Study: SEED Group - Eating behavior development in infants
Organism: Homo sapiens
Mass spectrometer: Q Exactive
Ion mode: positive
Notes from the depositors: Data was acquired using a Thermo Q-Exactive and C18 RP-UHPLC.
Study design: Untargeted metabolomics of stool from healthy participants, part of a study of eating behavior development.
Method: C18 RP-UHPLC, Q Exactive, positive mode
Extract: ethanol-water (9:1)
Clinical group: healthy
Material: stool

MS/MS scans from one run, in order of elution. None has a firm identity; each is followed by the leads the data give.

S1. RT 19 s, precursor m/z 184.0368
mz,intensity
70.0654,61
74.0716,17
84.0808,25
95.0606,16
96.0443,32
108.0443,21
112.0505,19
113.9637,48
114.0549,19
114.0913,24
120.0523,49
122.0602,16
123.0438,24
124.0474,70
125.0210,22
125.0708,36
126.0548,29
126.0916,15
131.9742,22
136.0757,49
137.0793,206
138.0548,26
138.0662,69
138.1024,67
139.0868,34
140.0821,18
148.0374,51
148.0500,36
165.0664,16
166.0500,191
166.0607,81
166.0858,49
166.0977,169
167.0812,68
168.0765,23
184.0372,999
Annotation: Best ion formula, uncertain: C6H11KNO3+. This ion alone may not settle the call.

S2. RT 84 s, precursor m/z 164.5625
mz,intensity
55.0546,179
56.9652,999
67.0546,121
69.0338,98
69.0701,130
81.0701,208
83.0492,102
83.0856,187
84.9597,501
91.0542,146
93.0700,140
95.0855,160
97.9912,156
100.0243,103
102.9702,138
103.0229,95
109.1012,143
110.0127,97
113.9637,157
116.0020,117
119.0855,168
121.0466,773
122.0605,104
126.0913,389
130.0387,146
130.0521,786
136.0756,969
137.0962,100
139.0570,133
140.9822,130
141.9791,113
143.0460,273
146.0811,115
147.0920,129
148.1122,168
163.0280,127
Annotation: No confident match or formula.

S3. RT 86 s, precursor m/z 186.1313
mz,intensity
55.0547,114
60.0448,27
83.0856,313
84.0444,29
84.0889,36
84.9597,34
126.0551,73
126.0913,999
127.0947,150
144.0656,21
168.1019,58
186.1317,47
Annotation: Low-mass fragments fit 83.0856 C6H11+, 55.0547 C4H7+.

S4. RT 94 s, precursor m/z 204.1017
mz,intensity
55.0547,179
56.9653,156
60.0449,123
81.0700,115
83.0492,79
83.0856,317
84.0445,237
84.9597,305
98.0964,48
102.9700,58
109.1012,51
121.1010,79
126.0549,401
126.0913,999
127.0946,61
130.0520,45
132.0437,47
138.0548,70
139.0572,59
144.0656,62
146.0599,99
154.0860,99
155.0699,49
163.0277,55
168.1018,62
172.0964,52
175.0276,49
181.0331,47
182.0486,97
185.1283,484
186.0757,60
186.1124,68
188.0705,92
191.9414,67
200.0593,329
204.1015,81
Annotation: Best ion formula, uncertain: C12H14NO2+.

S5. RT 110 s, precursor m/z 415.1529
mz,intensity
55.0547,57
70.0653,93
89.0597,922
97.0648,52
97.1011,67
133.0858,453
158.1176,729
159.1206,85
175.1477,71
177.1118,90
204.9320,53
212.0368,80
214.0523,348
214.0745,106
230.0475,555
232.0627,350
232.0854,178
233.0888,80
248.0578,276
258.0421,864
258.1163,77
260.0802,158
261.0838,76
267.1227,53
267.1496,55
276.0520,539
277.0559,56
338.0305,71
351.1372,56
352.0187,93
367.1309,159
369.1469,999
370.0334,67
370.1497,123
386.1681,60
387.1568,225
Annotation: Candidate ion formulas, none certain: C18H27N2O7S+ (88% of fragment height). Top candidate: [M+H]+ of C18H26N2O7S. Under C18H27N2O7S+: peaks explained: 387.1568 C17H27N2O6S+, 369.1469 C17H25N2O5S+, 367.1309 C17H23N2O5S+, 351.1372 C17H23N2O4S+, 267.1496 C17H19N2O+, 267.1227 C14H19O5+, 260.0802 C7H18NO7S+, 258.1163 C12H20NO3S+, 258.0421 C10H12NO5S+, 248.0578 C9H14NO5S+, 232.0627 C9H14NO4S+, 230.0475 C9H12NO4S+, 214.0745 C6H16NO5S+, 177.1118 C8H17O4+, 175.1477 C13H19+, 158.1176 C8H16NO2+, 97.1011 C7H13+, 97.0648 C6H9O+, 89.0597 C4H9O2+, 70.0653 C4H8N+, 55.0547 C4H7+. Losses from the precursor: CH2O2 to 369.1469.

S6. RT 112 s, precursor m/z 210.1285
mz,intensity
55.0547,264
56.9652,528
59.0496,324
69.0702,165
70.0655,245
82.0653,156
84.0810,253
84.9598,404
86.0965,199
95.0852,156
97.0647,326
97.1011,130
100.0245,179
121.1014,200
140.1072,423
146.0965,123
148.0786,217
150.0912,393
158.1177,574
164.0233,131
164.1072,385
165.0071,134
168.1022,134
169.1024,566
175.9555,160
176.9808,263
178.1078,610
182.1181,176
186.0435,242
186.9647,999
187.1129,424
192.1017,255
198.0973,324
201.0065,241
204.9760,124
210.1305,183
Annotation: Low-mass fragments fit 86.0965 C5H12N+, 59.0496 C3H7O+.

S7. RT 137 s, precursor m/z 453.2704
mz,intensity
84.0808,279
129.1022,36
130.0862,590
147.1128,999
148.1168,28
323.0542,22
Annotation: Candidate ion formulas, none certain: C22H37N4O6+ (83% of fragment height). Low-mass fragments fit 147.1128 C6H15N2O2+, 130.0862 C6H12NO2+, 84.0808 C5H10N+.

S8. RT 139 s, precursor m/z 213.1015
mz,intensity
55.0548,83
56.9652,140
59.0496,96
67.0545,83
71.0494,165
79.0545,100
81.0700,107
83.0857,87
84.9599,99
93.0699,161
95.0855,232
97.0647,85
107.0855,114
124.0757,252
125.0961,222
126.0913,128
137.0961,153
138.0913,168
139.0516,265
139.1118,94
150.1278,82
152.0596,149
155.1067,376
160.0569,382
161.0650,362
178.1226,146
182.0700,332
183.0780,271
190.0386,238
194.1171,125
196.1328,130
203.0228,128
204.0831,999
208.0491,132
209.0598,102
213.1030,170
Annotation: Low-mass fragments fit 155.1067 C9H15O2+, 150.1278 C10H16N+, 139.1118 C9H15O+, 137.0961 C9H13O+, 124.0757 C7H10NO+, 107.0855 C8H11+, 95.0855 C7H11+, 93.0699 C7H9+, 83.0857 C6H11+, 81.0700 C6H9+, 79.0545 C6H7+, 71.0494 C4H7O+, 67.0545 C5H7+, 59.0496 C3H7O+, 55.0548 C4H7+.

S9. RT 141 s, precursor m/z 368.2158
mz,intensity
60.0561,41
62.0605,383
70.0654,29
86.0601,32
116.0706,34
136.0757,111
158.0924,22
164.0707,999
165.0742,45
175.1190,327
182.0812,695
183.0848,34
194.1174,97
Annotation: Low-mass fragments fit 136.0757 C8H10NO+, 62.0605 C2H8NO+.

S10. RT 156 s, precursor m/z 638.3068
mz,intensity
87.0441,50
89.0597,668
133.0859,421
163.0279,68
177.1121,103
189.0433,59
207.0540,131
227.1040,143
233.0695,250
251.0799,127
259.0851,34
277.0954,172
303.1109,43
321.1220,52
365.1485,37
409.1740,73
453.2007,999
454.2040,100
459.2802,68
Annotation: Low-mass fragments fit 89.0597 C4H9O2+.

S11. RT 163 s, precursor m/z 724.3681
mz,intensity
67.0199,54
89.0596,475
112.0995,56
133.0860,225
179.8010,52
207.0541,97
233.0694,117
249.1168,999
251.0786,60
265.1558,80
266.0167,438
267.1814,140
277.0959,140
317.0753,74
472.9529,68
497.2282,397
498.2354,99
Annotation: Low-mass fragments fit 89.0596 C4H9O2+.

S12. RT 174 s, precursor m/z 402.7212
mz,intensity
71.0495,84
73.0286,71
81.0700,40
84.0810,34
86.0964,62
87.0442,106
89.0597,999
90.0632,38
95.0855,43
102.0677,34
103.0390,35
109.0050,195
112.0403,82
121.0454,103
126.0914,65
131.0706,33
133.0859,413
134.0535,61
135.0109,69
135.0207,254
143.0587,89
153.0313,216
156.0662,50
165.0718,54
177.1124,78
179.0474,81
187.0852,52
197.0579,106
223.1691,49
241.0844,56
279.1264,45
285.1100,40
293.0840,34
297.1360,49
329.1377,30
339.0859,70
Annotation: Low-mass fragments fit 126.0914 C7H12NO+, 89.0597 C4H9O2+, 87.0442 C4H7O2+, 86.0964 C5H12N+, 73.0286 C3H5O2+, 71.0495 C4H7O+.

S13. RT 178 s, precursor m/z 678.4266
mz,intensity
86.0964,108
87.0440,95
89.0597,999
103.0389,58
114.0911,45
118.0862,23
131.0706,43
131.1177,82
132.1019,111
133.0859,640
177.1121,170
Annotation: Candidate ion formulas, none certain: C30H64NO15+ (88% of fragment height). Low-mass fragments fit 103.0389 C4H7O3+, 89.0597 C4H9O2+, 87.0440 C4H7O2+, 86.0964 C5H12N+.

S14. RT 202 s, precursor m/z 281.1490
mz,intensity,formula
55.0547,113,C4H7+
56.9652,35,
70.0654,278,C4H8N+
81.0700,22,
83.0856,260,C6H11+
95.0856,24,
105.0335,58,C7H5O+
110.0600,45,C6H8NO+
112.0757,999,C6H10NO+
113.0790,30,
126.0914,335,C7H12NO+
150.0915,28,
156.0654,40,
164.1071,35,
178.1225,36,
183.0332,21,
195.1491,33,
197.0701,50,C12H9N2O+ (C2H12O3 lost)
213.0803,32,
231.0907,23,
234.9515,252,
237.1598,502,C13H21N2O2+ (CO2 lost)
238.1630,33,
239.0592,58,
257.0695,167,
257.9675,185,
258.0730,72,
275.0799,54,
276.0840,23,
281.1478,125,C14H21N2O4+ (precursor)
Annotation: Best ion formula, uncertain: C14H21N2O4+. (p = 0.68)

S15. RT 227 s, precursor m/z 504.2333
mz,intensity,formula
59.0496,54,C3H7O+
71.0495,92,C4H7O+
73.0288,96,C3H5O2+
83.0856,47,C6H11+
87.0442,197,C4H7O2+
89.0598,999,C4H9O2+
90.0631,56,
95.0856,82,C7H11+
97.0649,77,C6H9O+
117.0548,86,C5H9O3+
126.0915,64,C7H12NO+
133.0860,518,
134.0894,46,
136.0759,73,C8H10NO+
138.0914,85,C8H12NO+
164.0707,51,C9H10NO2+
164.1070,135,C10H14NO+
177.1125,120,C8H17O4+
211.1457,58,
218.0816,52,C12H12NO3+
242.1177,112,C15H16NO2+
244.1332,44,C15H18NO2+
248.0915,71,C13H14NO4+
260.1281,58,C15H18NO3+
270.1121,73,C16H16NO3+
276.0863,86,C14H14NO5+
287.1393,49,C16H19N2O3+
288.1228,63,C16H18NO4+
305.1494,277,C16H21N2O4+
320.1118,47,C16H18NO6+
345.1104,64,C22H17O4+
345.1807,154,C19H25N2O4+
441.1249,181,
447.3470,58,
486.2237,101,C25H32N3O7+ (H2O lost)
504.2340,296,C25H34N3O8+ (precursor)
Annotation: Best ion formula, uncertain: C25H34N3O8+. (p = 0.59)

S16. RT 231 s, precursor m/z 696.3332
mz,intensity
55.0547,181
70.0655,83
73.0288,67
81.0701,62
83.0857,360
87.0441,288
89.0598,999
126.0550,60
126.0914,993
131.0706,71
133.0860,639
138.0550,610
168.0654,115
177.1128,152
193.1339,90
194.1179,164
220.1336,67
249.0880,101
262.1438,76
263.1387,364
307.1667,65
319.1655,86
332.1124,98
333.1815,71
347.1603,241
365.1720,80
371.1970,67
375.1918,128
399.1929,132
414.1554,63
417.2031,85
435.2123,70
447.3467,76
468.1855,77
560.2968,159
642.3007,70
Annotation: Low-mass fragments fit 138.0550 C7H8NO2+, 131.0706 C6H11O3+, 126.0914 C7H12NO+, 126.0550 C6H8NO2+, 89.0598 C4H9O2+, 87.0441 C4H7O2+, 83.0857 C6H11+, 81.0701 C6H9+, 73.0288 C3H5O2+, 70.0655 C4H8N+, 55.0547 C4H7+.
